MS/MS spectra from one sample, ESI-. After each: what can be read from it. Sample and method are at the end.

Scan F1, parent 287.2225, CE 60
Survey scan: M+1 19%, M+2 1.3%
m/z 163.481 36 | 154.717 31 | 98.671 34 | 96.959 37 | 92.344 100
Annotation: The ion is C16H31O4-. A better scan would help confirm this. Much of the strong signal is not assigned to this ion. It comes off at 4.7 min.

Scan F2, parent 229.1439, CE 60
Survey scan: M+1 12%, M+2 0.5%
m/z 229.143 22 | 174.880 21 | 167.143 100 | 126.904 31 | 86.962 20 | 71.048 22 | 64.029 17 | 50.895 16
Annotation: Ion formula probably C12H21O4-. A better scan would help confirm this. Much of the strong signal is not assigned to this ion. It comes off at 4.7 min.

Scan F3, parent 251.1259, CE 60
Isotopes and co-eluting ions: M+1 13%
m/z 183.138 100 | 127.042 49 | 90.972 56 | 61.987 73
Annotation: Ion formula probably C12H20NaO4-. Another ion of the same compound would help confirm this. Much of the strong signal is not assigned to this ion. It comes off at 4.8 min.

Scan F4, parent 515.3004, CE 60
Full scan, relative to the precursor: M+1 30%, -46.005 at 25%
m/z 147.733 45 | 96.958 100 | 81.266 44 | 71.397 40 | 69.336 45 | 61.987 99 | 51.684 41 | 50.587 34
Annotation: Ion formula probably C30H43O7-. A better scan would help confirm this. Much of the strong signal is not assigned to this ion. It comes off at 4.8 min.

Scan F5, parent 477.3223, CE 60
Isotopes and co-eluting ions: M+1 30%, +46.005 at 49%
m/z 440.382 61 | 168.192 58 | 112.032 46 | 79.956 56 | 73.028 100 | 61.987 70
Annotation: Ion formula probably C28H45O6-. A better scan would help confirm this. Much of the strong signal is not assigned to this ion. It comes off at 4.8 min.

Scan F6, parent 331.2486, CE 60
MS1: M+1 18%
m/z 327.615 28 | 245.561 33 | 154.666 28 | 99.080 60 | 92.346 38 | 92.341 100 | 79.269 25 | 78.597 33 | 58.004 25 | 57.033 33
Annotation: The ion is C18H35O5-. A better scan would help confirm this. Much of the strong signal is not assigned to this ion. It comes off at 4.9 min.

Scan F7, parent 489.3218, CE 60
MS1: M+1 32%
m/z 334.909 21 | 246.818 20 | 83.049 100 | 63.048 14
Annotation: Ion formula probably C29H45O6-. Much of the strong signal is not assigned to this ion. It comes off at 4.9 min.

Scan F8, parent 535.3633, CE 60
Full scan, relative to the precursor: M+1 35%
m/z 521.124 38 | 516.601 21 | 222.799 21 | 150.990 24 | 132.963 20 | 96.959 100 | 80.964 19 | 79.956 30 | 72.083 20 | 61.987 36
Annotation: Ion formula probably C31H51O7-. A better scan would help confirm this. Much of the strong signal is not assigned to this ion. It comes off at 4.9 min.

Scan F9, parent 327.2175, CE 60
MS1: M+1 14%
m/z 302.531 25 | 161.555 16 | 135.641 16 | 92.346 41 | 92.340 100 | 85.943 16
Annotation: Ion formula probably C18H31O5-. A better scan would help confirm this. Much of the strong signal is not assigned to this ion. It comes off at 4.9 min.

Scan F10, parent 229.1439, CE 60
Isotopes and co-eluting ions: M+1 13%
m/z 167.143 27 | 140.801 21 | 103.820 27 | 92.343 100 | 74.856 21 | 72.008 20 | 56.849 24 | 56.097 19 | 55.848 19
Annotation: Ion formula probably C12H21O4-. A better scan would help confirm this. Much of the strong signal is not assigned to this ion. It comes off at 4.9 min.

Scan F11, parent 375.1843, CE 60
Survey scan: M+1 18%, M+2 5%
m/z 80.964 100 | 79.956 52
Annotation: Ion formula probably C18H31O6S-. A better scan would help confirm this. Much of the strong signal is not assigned to this ion. It comes off at 5.0 min.

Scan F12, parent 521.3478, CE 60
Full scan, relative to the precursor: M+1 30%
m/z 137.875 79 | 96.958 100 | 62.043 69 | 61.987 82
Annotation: Ion formula probably C30H49O7-. Another ion of the same compound would help confirm this. Much of the strong signal is not assigned to this ion. It comes off at 5.0 min.

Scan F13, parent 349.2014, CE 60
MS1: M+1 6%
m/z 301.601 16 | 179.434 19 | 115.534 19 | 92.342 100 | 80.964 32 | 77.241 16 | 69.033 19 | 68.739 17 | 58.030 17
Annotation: Ion formula probably C20H29O5-. A better scan would help confirm this. Much of the strong signal is not assigned to this ion. It comes off at 5.0 min.

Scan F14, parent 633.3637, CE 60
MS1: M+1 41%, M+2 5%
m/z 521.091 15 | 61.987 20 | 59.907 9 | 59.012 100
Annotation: Ion formula probably C35H53O10-. A better scan would help confirm this. Much of the strong signal is not assigned to this ion. It comes off at 5.0 min.

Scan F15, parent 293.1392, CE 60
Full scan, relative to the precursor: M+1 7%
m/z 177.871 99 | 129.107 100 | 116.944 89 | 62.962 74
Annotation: Ion formula probably C16H21O5-. Much of the strong signal is not assigned to this ion. It comes off at 5.0 min.

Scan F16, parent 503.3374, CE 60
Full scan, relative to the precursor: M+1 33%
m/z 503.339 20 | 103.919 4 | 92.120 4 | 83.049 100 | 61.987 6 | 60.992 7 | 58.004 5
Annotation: Ion formula probably C30H47O6-. A better scan would help confirm this. Much of the strong signal is not assigned to this ion. It comes off at 5.0 min.

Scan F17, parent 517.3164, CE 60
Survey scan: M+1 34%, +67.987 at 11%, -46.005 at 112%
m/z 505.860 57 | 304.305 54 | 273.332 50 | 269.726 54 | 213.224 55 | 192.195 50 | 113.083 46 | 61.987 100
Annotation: Ion formula probably C30H45O7-. A better scan would help confirm this. Much of the strong signal is not assigned to this ion. It comes off at 5.0 min.

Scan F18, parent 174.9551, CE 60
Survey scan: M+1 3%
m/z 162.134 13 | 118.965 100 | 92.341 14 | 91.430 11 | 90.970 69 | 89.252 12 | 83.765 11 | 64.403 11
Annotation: Reads as inorganic or metal-containing ion. A better scan would help confirm this. Confidence 0.78. It comes off at 5.0 min.

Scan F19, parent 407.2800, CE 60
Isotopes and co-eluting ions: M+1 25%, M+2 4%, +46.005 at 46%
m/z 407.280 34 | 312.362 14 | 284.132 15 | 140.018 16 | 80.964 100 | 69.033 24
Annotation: Ion formula probably C24H39O5-. Much of the strong signal is not assigned to this ion. It comes off at 5.1 min.

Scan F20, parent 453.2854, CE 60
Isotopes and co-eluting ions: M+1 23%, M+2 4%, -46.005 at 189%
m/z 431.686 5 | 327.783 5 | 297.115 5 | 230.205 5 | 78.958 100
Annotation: Ion formula probably C25H41O7-. Much of the strong signal is not assigned to this ion. It comes off at 5.1 min.

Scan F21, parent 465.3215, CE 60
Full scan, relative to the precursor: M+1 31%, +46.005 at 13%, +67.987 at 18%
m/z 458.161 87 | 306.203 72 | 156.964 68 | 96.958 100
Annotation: Ion formula probably C27H45O6-. A better scan would help confirm this. Much of the strong signal is not assigned to this ion. It comes off at 5.1 min.

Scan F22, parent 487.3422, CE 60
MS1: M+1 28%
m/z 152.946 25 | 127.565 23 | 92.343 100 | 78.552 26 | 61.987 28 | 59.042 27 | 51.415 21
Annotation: Ion formula probably C30H47O5-. A better scan would help confirm this. Much of the strong signal is not assigned to this ion. It comes off at 5.1 min.

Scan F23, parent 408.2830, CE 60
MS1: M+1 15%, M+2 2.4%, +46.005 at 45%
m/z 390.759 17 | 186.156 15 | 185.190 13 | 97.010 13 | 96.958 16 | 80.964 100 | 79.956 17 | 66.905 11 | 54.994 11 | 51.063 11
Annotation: Ion formula probably C24H39O5-. What was isolated is the M+1 isotope of that ion. It comes off at 5.1 min.

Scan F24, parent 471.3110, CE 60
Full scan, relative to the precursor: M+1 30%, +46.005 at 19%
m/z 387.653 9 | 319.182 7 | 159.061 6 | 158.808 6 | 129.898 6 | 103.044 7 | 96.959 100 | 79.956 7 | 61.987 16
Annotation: Ion formula probably C29H43O5-. Another ion of the same compound would help confirm this. Much of the strong signal is not assigned to this ion. It comes off at 5.1 min.

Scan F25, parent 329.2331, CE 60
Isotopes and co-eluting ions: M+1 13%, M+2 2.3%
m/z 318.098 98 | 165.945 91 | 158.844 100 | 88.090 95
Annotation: Ion formula probably C18H33O5-. Much of the strong signal is not assigned to this ion. It comes off at 5.1 min.

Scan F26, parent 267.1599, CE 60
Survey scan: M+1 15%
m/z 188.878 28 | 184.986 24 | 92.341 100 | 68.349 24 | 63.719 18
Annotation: Ion formula probably C15H23O4-. A better scan would help confirm this. Much of the strong signal is not assigned to this ion. It comes off at 5.2 min.

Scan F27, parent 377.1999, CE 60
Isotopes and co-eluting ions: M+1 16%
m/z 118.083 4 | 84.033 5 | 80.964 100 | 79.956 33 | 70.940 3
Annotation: Ion formula probably C18H33O6S-. A better scan would help confirm this. Much of the strong signal is not assigned to this ion. It comes off at 5.2 min.

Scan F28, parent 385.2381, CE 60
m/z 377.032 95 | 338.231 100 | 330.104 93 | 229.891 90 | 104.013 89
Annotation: Ion formula probably C24H33O4-. Much of the strong signal is not assigned to this ion. The spectrum may be mixed. It comes off at 5.2 min.

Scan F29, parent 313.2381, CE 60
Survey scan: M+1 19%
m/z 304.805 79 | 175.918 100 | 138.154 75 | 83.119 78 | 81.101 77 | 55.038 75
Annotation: The ion is C18H33O4-. Much of the strong signal is not assigned to this ion. It comes off at 5.2 min.

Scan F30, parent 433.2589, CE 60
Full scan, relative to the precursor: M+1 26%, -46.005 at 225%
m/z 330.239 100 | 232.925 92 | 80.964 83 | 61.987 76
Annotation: Ion formula probably C25H37O6-. Another ion of the same compound would help confirm this. Much of the strong signal is not assigned to this ion. It comes off at 5.2 min.

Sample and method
Species: Rattus norvegicus
MS platform: Thermo Q Exactive Orbitrap
Sample metadata: treatment: Rhododendron molle extract; health: CCl4-induced liver fibrosis; material: feces; dose: 0.315 g/kg body weight; time: 2 weeks
Dataset: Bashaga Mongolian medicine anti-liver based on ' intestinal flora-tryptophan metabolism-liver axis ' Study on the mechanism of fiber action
